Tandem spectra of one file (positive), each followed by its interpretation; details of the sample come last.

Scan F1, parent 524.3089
strong (>30%): 217.1184 [C9H17N2O4+] 314.1726 315.1748
medium (5-30%): 44.9743 110.0733 126.0562 [C6H8NO2+] 143.0843 [C11H11+] 183.1513 187.1091 [C8H15N2O3+] 188.0727 218.1222 244.1309 245.1128 [C10H17N2O5+] 318.1320 342.1660 [C15H24N3O6+] 370.1741 [C15H24N5O6+] 469.1676 486.3624
Assignment: Ion formula probably C25H42N5O7+. The call may need more than this one scan. Estimated probability 0.55. tR 2.9 min.

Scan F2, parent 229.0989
strong (>30%): 115.0536 [C9H7+] 183.0925 [C12H11N2+]
medium (5-30%): 112.9828 131.0733 140.0499 [C10H6N+] 141.0576 142.0684 142.9512 156.0486 158.1005 167.0624 168.0752 174.9099 176.0554 179.0857 182.0857 184.0962 214.0878
Assignment: Ion C13H13N2O2+, likely [M+H]+ of C13H12N2O2; structure open. A better scan would help confirm this. Estimated probability 0.76. tR 3.1 min.

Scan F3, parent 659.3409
strong (>30%): 245.1170 [C15H17O3+]
medium (5-30%): 77.9889 138.0598 171.1170 [C13H15+] 173.1294 [C8H17N2O2+] 197.1313 [C15H17+] 204.0858 [C8H14NO5+] 211.1487 [C16H19+] 217.1347 [C13H17N2O+] 268.1643 300.1585 [C18H22NO3+] 387.2447 392.1915 415.2343 431.1920 462.2056 489.2304 657.3785
Assignment: Ion formula probably C32H47N6O9+. Estimated probability 0.57. tR 3.5 min.
Possible structures for C32H46N6O9 [M+H]+ (probability): CC(NC(=O)C(N)C(C)C)C(=O)N1CCCC1C(=O)NC(Cc1ccccc1)C(=O)N1CCCC1C(=O)NC(CCC(=O)O)C(=O)O 20%; something else 80%

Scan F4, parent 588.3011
strong (>30%): 227.1022 [C10H15N2O4+] 344.1830 588.3049 [C29H42N5O8+ (precursor)]
medium (5-30%): 86.1023 116.0373 116.0716 [C5H10NO2+] 173.1005 199.1136 201.1231 [C9H17N2O3+] 241.0307 245.1340 [C19H17+] 300.1328 314.1857 [C18H24N3O2+] 316.2291 [C20H30NO2+] 345.1873 346.1802 [C23H24NO2+] 420.2940 478.8790
Assignment: Ion C29H42N5O8+, likely [M+H]+ of C29H41N5O8; structure open. A better scan would help confirm this. Estimated probability 0.91. tR 3.7 min.
Possible structures for C29H41N5O8 [M+H]+ (probability): CC(C)C(NC(=O)C(CCC(=O)O)NC(=O)C1CCCN1C(=O)C(Cc1ccccc1)NC(=O)C1CCCN1)C(=O)O (in silico) 16%; something else 84%

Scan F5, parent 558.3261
strong (>30%): 263.1396 [C14H19N2O3+] 360.1917 [C19H26N3O4+]
medium (5-30%): 96.0460 147.1141 [C6H15N2O2+] 166.0893 171.1490 [C9H19N2O+] 185.0967 [C13H13O+] 187.1034 203.0618 213.0913 [C14H13O2+] 215.1489 [C9H19N4O2+] 226.1279 [C8H20NO6+] 264.1418 280.2084 [C20H26N+] 284.1251 [C12H18N3O5+] 349.1629 [C19H25O6+] 361.1949 480.5423
Assignment: Ion formula probably C29H44N5O6+. The call may need more than this one scan. Estimated probability 0.63. tR 3.8 min.
Possible structures for C29H43N5O6 [M+H]+ (probability): CC(C)C(N)C(=O)NC(C(=O)N1CCCC1C(=O)N1CCCC1C(=O)NC(Cc1ccccc1)C(=O)O)C(C)C 35%; something else 65%

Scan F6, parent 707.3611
strong (>30%): 86.0972 [C5H12N+] 166.0881 171.1124 [C8H15N2O2+] 213.0912 [C14H13O2+] 243.1338 259.0927 277.1178 284.1984 300.1560 [C13H22N3O5+] 372.1820 385.2498 406.1689 413.2421 414.2418 429.2019 [C23H29N2O6+] 542.2847 707.3604 [C33H51N6O11+ (precursor)]
medium (5-30%): 295.1353
Assignment: Ion formula probably C33H51N6O11+. Estimated probability 0.60. tR 3.9 min.
Possible structures for C33H50N6O11 [M+H]+ (probability): CCC(C)C(NC(=O)C(CCCCNC(C)=O)NC(=O)C(CCC(=O)O)NC(=O)CCC(N)C(=O)O)C(=O)NC(Cc1ccccc1)C(=O)O (in silico) 5%; CCC(C)C(N)C(=O)NC(CCC(=O)O)C(=O)NC(Cc1ccccc1)C(=O)NC(CC(=O)O)C(=O)NC(C)C(=O)NC(CC(C)C)C(=O)O 5%; CC(C)C(NC(=O)C(CC(=O)O)NC(=O)C(NC(=O)C(NC(=O)C(CCC(=O)O)NC(=O)C(N)Cc1ccccc1)C(C)C)C(C)C)C(=O)O 4%; something else 86%

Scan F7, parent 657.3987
strong (>30%): 263.1400 [C14H19N2O3+] 360.1932
medium (5-30%): 115.0417 195.1152 [C15H15+] 197.1289 [C10H17N2O2+] 200.1426 [C14H18N+] 203.1029 264.1418 297.1239 [C17H17N2O3+] 300.1610 [C18H22NO3+] 324.1900 350.1555 [C25H20NO+] 361.1975 399.1240 406.1841 [C21H28NO7+] 459.2569 463.1720 513.2979 [C29H41N2O6+]
Assignment: Ion formula probably C34H53N6O7+. Estimated probability 0.54. tR 4.0 min.
Possible structures for C34H52N6O7 [M+H]+ (probability): CC(C)C(N)C(=O)NC(C(=O)NC(C(=O)N1CCCC1C(=O)N1CCCC1C(=O)NC(Cc1ccccc1)C(=O)O)C(C)C)C(C)C 20%; something else 80%

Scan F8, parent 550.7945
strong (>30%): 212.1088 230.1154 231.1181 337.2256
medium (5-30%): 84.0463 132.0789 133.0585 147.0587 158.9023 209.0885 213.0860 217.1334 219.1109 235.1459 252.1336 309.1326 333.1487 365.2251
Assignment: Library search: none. No formula scored well. tR 4.0 min.

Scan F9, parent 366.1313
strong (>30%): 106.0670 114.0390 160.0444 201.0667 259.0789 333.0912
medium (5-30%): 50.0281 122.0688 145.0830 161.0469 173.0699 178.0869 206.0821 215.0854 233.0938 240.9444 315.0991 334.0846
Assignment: Ion formula probably C19H21NNaO5+. tR 4.4 min.

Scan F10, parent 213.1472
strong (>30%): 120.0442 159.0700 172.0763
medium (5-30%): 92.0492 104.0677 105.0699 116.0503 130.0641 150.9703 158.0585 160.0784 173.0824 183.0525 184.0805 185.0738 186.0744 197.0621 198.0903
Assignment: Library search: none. No formula scored well. tR 4.6 min.

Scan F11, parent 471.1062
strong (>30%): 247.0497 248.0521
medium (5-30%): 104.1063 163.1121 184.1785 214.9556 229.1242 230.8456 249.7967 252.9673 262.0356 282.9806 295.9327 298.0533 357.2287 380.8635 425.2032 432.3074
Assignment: Ion formula C26H16N4NaO4+; adduct and structure open. A better scan would help confirm this. Estimated probability 0.96. tR 4.8 min.

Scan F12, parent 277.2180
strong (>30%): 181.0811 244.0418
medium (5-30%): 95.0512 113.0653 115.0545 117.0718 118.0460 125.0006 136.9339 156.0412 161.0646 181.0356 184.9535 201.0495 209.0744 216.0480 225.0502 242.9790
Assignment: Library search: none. No formula scored well. tR 5.0 min.

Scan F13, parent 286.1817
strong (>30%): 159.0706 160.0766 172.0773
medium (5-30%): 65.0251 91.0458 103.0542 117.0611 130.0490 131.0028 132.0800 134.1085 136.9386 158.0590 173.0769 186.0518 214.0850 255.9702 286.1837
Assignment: Ion C18H24NO2+, likely [M+H]+ of C18H23NO2; structure open. tR 5.0 min.

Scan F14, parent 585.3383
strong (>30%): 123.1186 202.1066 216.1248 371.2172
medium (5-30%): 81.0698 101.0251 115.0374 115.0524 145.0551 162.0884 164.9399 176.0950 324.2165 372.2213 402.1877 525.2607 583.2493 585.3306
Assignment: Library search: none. No formula scored well. By mass alone: 81.0698 C6H9+. tR 5.6 min.

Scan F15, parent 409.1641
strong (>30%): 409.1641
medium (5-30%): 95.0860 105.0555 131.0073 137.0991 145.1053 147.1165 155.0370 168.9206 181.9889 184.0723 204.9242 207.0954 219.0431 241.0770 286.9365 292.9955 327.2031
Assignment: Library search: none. No formula scored well. By mass alone: 95.0860 C7H11+. tR 5.6 min.

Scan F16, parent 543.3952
strong (>30%): 272.2018 [C18H26NO+]
medium (5-30%): 188.9570 246.9238 270.1858 [C18H24NO+] 271.1895 271.9580 273.2053 300.1536
weak (<5%): 129.9265 184.0759 [C12H10NO+] 215.0253 249.0274 272.9062 343.1604 409.7976 437.2727 453.0502 540.0142
Assignment: Ion formula probably C36H51N2O2+. A better scan would help confirm this. Estimated probability 0.83. tR 6.3 min.

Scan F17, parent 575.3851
strong (>30%): 288.1960 [C18H26NO2+]
medium (5-30%): 133.0975 [C5H13N2O2+] 141.1081 156.0759 174.1064 177.0909 [C11H13O2+] 186.0825 186.1232 217.1322 [C13H17N2O+] 221.1134 264.9395 272.1056 [C19H14NO+] 285.7157 288.2351 289.2010 314.2670 [C18H36NO3+] 377.2950 [C26H37N2+] 491.1456
Assignment: Ion formula probably C36H51N2O4+. Another ion of the same compound would help confirm this. Estimated probability 0.54. tR 6.3 min.

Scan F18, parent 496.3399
strong (>30%): 184.0751 [C12H10NO+]
medium (5-30%): 86.0979 108.0885 123.0569 125.0003 [C2H6O4P+] 157.1730 185.0765 187.0029 189.0472 229.1482 249.1718 255.1693 306.1689 355.2063 398.9731 420.2577 438.2003 461.1848
Assignment: Ion formula probably C24H51NO7P+. Estimated probability 0.86. tR 6.6 min.

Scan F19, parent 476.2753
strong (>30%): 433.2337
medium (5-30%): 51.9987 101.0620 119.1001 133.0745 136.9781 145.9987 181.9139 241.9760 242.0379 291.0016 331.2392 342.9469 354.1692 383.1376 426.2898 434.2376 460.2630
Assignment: Tentatively the lipid LPE 16:0 (C21H44NO7P, [M+Na]+). tR 6.7 min.

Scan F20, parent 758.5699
strong (>30%): 184.0747
medium (5-30%): 116.0846 125.0163 169.1302 185.0785 187.1580 201.1179 282.2842 284.2975 302.3206 318.1661 [C11H29NO7P+] 382.1604 385.2794 472.1609 625.9756 630.3748 699.4993 [C39H72O8P+] 717.2065
Assignment: Ion C42H81NO8P+, likely [M+H]+ of C42H80NO8P; structure open. Likely class: Glycerophospholipids. Estimated probability 0.74. tR 6.7 min.

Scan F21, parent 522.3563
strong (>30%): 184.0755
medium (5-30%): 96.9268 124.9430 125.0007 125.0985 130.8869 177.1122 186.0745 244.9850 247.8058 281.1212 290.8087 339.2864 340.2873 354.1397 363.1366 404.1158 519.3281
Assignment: Ion formula probably C26H53NO7P+. tR 6.8 min.

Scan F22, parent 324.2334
strong (>30%): 159.0693 172.0768 [C11H10NO+] 324.2326 [C22H30NO+ (precursor)]
medium (5-30%): 91.0553 [C7H7+] 109.0663 158.0616 160.0749 173.0812 177.0445 184.0767 [C12H10NO+] 198.0942 199.0986 212.1110 214.1204 226.1192 234.1585 240.1367 [C16H18NO+] 310.3122
Assignment: Ion formula probably C22H30NO+. Estimated probability 0.57. tR 6.8 min.

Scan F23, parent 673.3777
strong (>30%): 381.2626 673.3775 [C32H58NaO13+ (precursor)]
medium (5-30%): 171.1364 211.1313 212.1378 239.0936 265.1499 315.1075 316.1103 319.2227 [C18H32NaO3+] 333.1132 357.1855 377.0595 382.2650 503.2465 527.3213 528.3201 529.3391
Assignment: Ion C32H58NaO13+, likely [M+Na]+ of C32H58O13; structure open. Estimated probability 0.70. tR 6.9 min.
Possible structures for C32H58O13 [M+Na]+ (probability): Rha-Rha-C10-C10, CCCCCCCC(CC(=O)O)OC(=O)CC(CCCCCCC)OC1OC(C)C(O)C(O)C1OC1OC(C)C(O)C(O)C1O 38%; CCCCCCCC(CC(=O)O)OC(=O)CC(CCCCCCC)OC1OC(C)C(O)C(OC2OC(C)C(O)C(O)C2O)C1O 13%; CCCCCC(C)C(CC(=O)O)OC(=O)CC(OC1OC(C)C(O)C(O)C1OC1OC(C)C(O)C(O)C1O)C(C)CCCCC 8%; something else 41%

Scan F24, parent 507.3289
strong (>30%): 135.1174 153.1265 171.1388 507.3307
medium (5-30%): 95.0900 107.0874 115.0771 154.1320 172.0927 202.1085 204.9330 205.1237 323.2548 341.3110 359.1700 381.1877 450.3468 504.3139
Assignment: Ion formula probably C27H48NaO7+. Another ion of the same compound would help confirm this. tR 7.5 min.

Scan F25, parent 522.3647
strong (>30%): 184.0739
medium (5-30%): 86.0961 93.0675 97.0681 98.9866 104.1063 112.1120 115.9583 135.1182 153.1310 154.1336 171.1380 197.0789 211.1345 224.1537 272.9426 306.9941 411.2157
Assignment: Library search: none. No formula scored well. By mass alone: 135.1182 C10H15+, 112.1120 C7H14N+, 104.1063 C5H14NO+, 86.0961 C5H12N+. tR 7.5 min.

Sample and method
Source given for the study: Homo sapiens
Mass spectrometer: maXis
Preparation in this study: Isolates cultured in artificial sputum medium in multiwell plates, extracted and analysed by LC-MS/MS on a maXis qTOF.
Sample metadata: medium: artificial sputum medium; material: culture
Dataset: CF Strains ASM Media
Keywords: Cystic Fibrosis, isolates, pathogen
